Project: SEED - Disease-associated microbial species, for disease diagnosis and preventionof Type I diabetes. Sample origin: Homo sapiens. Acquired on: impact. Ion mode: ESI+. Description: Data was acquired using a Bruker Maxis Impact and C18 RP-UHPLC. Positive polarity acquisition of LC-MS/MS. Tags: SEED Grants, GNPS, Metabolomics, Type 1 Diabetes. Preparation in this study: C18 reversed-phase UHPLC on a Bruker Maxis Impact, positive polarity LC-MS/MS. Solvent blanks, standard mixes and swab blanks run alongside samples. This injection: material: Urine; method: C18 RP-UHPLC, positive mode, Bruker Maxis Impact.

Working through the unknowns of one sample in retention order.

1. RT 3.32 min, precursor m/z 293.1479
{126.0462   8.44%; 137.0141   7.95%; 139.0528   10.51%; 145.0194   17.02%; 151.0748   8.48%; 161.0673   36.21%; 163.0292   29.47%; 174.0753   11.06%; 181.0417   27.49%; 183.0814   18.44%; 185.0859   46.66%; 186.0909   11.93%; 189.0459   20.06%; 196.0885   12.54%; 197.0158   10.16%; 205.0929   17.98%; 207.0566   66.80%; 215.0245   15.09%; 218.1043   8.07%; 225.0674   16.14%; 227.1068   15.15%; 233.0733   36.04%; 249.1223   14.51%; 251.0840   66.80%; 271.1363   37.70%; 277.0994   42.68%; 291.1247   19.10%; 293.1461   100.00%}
Reads as calcium adduct ion (CaC15H25O3+).

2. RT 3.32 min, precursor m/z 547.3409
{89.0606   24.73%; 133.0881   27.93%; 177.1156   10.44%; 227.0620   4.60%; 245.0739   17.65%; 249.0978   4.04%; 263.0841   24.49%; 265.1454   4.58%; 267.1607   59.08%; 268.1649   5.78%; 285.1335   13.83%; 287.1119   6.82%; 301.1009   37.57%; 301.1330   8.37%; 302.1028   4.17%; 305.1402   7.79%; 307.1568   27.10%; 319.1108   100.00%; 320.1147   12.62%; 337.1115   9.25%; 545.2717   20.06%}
Fragments with one fitting formula: 89.0606 C4H9O2+. Ranked ion formulas (unconfirmed): C27H51N2O7S+ (91% of fragment height). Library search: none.

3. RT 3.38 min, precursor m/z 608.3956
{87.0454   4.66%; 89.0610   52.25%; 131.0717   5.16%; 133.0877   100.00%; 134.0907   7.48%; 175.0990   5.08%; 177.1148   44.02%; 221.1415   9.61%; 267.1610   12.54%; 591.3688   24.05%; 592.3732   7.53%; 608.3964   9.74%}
Neutral losses: NH3 to 591.3688. Fragments with one fitting formula: 89.0610 C4H9O2+. No formula scored well. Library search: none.

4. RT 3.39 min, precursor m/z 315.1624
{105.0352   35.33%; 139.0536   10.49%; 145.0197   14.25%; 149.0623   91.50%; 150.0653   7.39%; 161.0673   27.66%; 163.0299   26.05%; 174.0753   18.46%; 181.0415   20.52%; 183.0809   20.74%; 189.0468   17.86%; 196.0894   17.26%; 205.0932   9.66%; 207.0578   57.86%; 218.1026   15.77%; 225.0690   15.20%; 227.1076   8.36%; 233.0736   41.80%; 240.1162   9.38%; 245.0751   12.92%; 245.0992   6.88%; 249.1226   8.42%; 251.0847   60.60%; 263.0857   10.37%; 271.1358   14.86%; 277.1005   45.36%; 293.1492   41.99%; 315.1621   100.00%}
Ion formula probably C19H23O4+. This scan alone may not settle the call. Much of the strong signal is not assigned to this ion.

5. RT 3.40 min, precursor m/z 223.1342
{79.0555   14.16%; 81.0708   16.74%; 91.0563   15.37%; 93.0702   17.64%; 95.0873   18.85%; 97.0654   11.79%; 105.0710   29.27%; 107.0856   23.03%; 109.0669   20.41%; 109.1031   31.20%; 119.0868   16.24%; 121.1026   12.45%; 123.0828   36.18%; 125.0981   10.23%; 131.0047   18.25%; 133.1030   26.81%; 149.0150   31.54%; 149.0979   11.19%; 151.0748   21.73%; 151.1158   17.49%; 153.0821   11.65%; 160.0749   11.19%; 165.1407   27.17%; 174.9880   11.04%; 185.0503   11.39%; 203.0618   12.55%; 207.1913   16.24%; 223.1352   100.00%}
Ion formula probably C13H19O3+.

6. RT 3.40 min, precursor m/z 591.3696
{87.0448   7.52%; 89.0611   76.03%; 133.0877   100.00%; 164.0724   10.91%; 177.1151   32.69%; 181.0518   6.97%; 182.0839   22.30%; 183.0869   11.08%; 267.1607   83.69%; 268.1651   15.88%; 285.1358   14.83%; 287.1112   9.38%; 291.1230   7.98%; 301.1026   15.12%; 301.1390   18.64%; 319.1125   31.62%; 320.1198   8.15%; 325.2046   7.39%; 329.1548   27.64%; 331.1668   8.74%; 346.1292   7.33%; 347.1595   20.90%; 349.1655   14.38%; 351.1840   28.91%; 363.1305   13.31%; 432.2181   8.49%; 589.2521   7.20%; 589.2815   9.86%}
Fragments with one fitting formula: 89.0611 C4H9O2+, 87.0448 C4H7O2+. No formula scored well. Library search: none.

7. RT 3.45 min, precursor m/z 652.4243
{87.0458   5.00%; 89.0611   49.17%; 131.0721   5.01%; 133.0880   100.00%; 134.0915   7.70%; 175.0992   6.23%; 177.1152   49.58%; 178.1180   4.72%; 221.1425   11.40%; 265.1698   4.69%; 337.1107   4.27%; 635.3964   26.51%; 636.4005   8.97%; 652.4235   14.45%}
Neutral losses: NH3 to 635.3964. Fragments with one fitting formula: 89.0611 C4H9O2+. No formula scored well. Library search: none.

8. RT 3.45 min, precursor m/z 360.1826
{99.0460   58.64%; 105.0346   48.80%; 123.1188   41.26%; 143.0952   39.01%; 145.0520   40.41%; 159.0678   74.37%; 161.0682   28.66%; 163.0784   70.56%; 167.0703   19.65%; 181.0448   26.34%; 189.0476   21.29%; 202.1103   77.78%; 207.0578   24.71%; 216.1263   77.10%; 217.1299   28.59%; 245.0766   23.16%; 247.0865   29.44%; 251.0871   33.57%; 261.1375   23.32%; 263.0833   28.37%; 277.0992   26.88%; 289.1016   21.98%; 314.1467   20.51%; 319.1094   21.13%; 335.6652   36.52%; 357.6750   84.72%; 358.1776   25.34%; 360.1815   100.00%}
Fragments with one fitting formula: 123.1188 C9H15+, 99.0460 C5H7O2+. No formula scored well. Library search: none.

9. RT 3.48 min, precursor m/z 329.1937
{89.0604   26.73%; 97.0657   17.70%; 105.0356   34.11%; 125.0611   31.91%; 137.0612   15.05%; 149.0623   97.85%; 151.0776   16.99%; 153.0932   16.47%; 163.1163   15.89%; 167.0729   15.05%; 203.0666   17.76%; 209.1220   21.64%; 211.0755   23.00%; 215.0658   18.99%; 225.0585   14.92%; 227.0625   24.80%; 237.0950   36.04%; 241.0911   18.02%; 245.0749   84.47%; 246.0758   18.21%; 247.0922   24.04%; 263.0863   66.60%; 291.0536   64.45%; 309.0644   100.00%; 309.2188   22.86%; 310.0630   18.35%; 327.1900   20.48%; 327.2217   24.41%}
Fragments with one fitting formula: 89.0604 C4H9O2+. No formula scored well. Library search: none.

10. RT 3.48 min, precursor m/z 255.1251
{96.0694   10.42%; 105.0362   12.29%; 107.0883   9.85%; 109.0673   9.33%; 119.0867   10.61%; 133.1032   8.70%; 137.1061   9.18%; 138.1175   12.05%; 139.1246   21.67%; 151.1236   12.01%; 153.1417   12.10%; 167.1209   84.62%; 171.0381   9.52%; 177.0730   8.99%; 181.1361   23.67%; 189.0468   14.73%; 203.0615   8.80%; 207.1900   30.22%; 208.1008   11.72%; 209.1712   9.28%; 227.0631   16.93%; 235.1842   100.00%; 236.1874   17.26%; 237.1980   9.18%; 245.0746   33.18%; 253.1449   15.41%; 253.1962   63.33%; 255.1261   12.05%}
Ion formula probably C13H19O5+. This scan alone may not settle the call. Much of the strong signal is not assigned to this ion.

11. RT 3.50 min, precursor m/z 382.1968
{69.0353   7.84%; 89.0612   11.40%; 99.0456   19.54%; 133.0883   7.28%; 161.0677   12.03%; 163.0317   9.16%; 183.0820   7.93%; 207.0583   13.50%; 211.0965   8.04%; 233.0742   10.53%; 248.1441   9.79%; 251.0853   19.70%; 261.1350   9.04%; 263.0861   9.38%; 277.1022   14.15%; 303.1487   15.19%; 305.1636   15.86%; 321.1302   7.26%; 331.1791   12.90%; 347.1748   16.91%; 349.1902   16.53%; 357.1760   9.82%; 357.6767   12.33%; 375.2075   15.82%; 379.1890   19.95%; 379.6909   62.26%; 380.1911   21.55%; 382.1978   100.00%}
Fragments with one fitting formula: 89.0612 C4H9O2+, 69.0353 C4H5O+. No formula scored well. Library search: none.

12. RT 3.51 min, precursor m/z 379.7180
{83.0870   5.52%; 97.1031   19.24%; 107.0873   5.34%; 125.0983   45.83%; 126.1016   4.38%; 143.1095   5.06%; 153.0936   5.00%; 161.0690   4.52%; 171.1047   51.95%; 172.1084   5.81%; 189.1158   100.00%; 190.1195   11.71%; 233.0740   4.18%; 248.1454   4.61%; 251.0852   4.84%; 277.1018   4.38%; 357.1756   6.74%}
Fragments with one fitting formula: 107.0873 C8H11+, 97.1031 C7H13+, 83.0870 C6H11+. No formula scored well. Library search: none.

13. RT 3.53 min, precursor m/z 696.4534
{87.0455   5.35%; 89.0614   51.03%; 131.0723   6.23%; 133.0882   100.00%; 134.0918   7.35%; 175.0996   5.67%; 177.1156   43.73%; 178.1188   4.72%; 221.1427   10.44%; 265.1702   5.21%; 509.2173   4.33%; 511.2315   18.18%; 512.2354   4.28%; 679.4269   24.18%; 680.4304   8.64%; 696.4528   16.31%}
Neutral losses: NH3 to 679.4269. Fragments with one fitting formula: 89.0614 C4H9O2+, 87.0455 C4H7O2+. No formula scored well. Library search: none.

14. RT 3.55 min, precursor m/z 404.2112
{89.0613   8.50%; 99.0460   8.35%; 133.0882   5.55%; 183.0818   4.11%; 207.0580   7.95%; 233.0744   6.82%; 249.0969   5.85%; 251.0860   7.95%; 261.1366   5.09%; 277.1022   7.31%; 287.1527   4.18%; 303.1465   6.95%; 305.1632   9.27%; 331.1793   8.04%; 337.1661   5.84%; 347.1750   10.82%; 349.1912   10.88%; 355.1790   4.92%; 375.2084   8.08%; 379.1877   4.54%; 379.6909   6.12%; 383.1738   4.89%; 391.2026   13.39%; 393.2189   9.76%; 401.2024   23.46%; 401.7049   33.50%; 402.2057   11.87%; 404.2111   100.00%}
Fragments with one fitting formula: 99.0460 C5H7O2+, 89.0613 C4H9O2+. No formula scored well. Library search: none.

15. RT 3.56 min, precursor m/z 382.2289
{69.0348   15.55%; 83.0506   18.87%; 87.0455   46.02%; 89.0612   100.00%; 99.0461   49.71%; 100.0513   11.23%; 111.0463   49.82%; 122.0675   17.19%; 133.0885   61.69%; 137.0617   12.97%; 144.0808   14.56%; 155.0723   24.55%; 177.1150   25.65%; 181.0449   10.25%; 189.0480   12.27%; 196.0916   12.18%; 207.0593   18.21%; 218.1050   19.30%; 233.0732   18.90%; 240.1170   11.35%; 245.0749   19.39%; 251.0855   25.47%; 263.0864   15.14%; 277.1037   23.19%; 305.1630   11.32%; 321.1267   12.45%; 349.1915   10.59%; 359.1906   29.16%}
Fragments with one fitting formula: 99.0461 C5H7O2+, 89.0612 C4H9O2+, 87.0455 C4H7O2+. No formula scored well. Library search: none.

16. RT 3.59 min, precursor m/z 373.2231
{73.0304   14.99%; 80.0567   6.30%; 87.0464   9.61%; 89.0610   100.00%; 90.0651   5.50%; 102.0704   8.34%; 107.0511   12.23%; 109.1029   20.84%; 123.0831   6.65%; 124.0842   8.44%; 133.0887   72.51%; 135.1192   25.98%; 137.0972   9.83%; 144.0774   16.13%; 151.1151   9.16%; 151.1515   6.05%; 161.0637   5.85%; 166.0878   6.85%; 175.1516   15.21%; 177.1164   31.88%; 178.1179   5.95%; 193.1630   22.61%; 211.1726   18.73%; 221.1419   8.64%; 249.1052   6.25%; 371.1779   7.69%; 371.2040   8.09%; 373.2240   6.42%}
Ion formula probably C19H33O7+. Much of the strong signal is not assigned to this ion.

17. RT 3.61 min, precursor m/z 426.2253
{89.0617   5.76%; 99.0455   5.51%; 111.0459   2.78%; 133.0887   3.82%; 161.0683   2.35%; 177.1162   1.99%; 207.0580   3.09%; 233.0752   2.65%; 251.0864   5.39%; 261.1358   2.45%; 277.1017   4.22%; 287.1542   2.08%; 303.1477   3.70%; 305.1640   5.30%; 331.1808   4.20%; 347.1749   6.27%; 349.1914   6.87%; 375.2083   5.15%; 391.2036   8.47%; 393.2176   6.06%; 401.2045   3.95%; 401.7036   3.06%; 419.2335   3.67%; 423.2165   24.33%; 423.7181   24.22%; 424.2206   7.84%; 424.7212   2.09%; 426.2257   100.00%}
Fragments with one fitting formula: 111.0459 C6H7O2+, 89.0617 C4H9O2+. No formula scored well. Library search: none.

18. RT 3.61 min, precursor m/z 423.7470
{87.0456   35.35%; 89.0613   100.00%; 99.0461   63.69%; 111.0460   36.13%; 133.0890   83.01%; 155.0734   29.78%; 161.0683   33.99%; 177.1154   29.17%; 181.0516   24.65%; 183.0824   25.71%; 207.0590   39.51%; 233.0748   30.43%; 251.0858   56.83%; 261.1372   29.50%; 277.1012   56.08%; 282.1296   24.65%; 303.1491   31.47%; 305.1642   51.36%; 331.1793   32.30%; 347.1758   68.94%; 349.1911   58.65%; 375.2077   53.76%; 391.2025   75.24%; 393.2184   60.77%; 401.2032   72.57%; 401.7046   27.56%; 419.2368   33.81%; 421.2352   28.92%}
Fragments with one fitting formula: 111.0460 C6H7O2+, 89.0613 C4H9O2+, 87.0456 C4H7O2+. No formula scored well. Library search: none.

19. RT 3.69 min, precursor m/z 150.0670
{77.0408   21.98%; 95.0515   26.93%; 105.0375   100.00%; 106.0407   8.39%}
C7H8N3O+; most likely C7H7N3O as [M+H]+. No structure assigned. Much of the strong signal is not assigned to this ion.
